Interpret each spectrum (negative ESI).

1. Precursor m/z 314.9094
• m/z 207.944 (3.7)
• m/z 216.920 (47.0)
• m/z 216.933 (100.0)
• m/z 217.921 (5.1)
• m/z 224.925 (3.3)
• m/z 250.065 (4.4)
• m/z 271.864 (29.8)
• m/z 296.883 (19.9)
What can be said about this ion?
Likely inorganic or metal-containing ion. Collision energy 35.

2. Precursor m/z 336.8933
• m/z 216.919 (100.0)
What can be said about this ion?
Likely inorganic or metal-containing ion. This scan alone may not settle the call. Collision energy 35.

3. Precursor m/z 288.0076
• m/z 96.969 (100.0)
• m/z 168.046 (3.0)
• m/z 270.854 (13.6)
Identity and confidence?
Likely inorganic or metal-containing ion. Collision energy 35.

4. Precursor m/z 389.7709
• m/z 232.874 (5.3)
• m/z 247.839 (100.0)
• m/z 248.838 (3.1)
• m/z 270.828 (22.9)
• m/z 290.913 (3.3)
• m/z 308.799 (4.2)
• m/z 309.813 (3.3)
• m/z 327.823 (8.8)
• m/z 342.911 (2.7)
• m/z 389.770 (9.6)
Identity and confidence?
Likely inorganic or metal-containing ion. Collision energy 35.

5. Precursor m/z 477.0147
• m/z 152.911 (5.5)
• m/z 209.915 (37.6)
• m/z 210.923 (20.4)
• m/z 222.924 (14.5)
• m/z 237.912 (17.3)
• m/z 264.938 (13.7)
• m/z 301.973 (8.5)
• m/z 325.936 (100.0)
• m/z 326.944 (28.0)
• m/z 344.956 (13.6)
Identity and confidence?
Likely inorganic or metal-containing ion. Collision energy 35.

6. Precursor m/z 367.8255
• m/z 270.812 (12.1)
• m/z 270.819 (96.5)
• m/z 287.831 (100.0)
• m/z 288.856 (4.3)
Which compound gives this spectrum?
Likely inorganic or metal-containing ion. Collision energy 35.

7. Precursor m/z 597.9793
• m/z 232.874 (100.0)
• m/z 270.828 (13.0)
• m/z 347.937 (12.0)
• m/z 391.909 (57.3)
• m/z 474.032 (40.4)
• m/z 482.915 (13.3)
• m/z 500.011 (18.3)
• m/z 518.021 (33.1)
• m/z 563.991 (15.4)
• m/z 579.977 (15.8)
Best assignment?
Likely inorganic or metal-containing ion. Collision energy 35.

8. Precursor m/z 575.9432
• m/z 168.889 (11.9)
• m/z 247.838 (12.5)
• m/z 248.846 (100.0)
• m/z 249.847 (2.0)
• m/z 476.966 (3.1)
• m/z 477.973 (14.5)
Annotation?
Likely inorganic or metal-containing ion. Collision energy 35.

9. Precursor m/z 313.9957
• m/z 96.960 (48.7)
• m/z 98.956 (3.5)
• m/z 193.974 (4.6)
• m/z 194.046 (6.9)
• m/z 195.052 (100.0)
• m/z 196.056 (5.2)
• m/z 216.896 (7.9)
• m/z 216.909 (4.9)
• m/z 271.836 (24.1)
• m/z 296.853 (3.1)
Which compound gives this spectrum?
Likely inorganic or metal-containing ion. This scan alone may not settle the call. Collision energy 35.

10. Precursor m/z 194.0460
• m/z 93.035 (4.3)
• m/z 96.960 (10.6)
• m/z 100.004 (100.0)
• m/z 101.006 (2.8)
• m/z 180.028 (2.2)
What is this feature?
[M-H]- of C9H9NO4, probably 4-Hydroxyhippuric acid, O=C(O)CNC(=O)c1ccc(O)cc1. Class: Carboxylic acids and derivatives. Collision energy 35.
Peak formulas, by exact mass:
- 93.035: C6H5O-
- 100.004: C3H2NO3-
Possible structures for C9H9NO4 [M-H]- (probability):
- 4-Hydroxyhippuric acid, O=C(O)CNC(=O)c1ccc(O)cc1, p=80%
- not listed, p=20%

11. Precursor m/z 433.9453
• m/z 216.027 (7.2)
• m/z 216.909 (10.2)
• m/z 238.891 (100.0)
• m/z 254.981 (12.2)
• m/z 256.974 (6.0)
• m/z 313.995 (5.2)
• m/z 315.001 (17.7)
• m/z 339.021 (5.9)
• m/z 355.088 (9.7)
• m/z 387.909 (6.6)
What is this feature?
Likely inorganic or metal-containing ion. Collision energy 35.

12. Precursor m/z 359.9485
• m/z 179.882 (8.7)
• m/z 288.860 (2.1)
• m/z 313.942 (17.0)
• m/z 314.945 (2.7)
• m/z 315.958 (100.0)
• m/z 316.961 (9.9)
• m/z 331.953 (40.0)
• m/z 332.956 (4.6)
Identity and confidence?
Likely inorganic or metal-containing ion. Collision energy 35.

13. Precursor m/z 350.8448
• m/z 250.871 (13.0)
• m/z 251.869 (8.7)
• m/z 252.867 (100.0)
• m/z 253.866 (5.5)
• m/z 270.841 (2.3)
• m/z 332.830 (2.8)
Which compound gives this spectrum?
Likely inorganic or metal-containing ion. Collision energy 35.

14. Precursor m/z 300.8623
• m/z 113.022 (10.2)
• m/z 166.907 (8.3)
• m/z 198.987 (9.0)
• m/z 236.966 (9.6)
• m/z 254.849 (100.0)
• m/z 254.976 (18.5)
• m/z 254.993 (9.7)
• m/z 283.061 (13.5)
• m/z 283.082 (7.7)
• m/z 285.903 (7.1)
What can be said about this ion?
Likely inorganic or metal-containing ion. Collision energy 35.

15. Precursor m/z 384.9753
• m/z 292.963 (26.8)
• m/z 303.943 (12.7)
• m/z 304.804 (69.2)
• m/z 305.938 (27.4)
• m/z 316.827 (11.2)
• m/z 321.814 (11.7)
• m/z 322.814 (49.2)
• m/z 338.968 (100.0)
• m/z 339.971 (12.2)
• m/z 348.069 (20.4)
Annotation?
Likely inorganic or metal-containing ion. Collision energy 35.

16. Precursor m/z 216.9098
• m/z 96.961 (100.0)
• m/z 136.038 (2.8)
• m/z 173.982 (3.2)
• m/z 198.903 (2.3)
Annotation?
Likely inorganic or metal-containing ion. Collision energy 35.

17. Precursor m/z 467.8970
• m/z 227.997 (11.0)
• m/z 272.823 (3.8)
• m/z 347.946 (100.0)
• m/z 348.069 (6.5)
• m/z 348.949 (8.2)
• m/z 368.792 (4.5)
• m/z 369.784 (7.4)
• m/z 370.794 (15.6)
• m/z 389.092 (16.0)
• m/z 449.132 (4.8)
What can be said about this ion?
Likely inorganic or metal-containing ion. Collision energy 35.

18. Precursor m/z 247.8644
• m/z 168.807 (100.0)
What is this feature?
Likely inorganic or metal-containing ion. Collision energy 35.

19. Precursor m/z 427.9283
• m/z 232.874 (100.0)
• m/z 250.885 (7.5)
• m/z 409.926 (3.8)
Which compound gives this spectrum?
Likely inorganic or metal-containing ion. Collision energy 35.

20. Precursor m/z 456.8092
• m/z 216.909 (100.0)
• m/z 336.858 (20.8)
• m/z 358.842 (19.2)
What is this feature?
Likely inorganic or metal-containing ion. Collision energy 35.

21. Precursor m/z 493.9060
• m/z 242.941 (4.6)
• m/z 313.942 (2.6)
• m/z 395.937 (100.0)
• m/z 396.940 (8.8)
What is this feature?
Likely inorganic or metal-containing ion. Collision energy 35.

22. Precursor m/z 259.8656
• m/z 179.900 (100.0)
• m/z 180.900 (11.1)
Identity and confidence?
Likely inorganic or metal-containing ion. Collision energy 35.

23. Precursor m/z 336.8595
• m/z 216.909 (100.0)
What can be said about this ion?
Likely inorganic or metal-containing ion. Collision energy 35.

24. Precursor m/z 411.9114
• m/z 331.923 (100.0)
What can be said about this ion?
Likely inorganic or metal-containing ion. Collision energy 35.

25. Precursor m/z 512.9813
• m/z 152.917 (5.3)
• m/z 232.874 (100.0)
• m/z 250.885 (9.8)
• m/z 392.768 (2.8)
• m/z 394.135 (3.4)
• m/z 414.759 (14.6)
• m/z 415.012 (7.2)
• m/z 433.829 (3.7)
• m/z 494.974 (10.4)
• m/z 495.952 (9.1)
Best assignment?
Likely inorganic or metal-containing ion. Collision energy 35.

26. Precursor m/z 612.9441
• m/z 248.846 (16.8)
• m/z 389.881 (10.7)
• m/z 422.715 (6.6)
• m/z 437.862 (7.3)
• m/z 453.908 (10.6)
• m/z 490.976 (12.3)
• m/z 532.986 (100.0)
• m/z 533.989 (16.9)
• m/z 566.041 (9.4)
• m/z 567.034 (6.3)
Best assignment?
Likely inorganic or metal-containing ion. Collision energy 35.

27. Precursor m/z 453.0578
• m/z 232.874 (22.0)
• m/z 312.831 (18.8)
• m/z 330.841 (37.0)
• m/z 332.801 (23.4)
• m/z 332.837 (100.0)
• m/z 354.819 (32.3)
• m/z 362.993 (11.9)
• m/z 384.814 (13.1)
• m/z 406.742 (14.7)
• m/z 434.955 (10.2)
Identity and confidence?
Likely inorganic or metal-containing ion. Collision energy 35.

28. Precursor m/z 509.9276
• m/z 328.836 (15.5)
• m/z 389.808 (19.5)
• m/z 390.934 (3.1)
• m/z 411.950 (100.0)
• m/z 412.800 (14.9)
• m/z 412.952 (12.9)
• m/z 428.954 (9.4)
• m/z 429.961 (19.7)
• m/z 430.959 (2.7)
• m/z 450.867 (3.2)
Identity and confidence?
Likely inorganic or metal-containing ion. Collision energy 35.

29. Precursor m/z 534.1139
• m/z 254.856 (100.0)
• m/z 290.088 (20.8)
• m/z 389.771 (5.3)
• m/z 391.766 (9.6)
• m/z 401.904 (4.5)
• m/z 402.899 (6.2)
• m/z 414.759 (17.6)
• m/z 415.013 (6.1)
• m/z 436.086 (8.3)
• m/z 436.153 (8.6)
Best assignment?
Likely inorganic or metal-containing ion. Collision energy 35.

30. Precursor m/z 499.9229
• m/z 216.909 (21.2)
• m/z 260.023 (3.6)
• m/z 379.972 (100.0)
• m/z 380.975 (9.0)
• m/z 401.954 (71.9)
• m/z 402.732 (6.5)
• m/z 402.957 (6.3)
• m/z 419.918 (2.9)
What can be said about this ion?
Likely inorganic or metal-containing ion. Collision energy 35.

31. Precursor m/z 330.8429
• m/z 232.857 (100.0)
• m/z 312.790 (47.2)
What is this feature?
Likely inorganic or metal-containing ion. Collision energy 35.

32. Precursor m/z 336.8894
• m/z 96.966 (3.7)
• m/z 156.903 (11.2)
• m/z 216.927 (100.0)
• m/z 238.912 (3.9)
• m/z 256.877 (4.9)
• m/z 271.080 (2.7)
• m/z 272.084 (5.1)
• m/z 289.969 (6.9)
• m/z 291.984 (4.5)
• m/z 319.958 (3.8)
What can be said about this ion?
Likely inorganic or metal-containing ion. Collision energy 35.

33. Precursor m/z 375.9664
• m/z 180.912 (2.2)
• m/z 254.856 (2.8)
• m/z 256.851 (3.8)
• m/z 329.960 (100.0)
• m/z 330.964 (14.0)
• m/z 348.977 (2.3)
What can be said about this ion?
Likely inorganic or metal-containing ion. Collision energy 35.

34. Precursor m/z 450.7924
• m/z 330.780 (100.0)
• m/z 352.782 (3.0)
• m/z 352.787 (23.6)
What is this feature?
Likely inorganic or metal-containing ion. Collision energy 35.
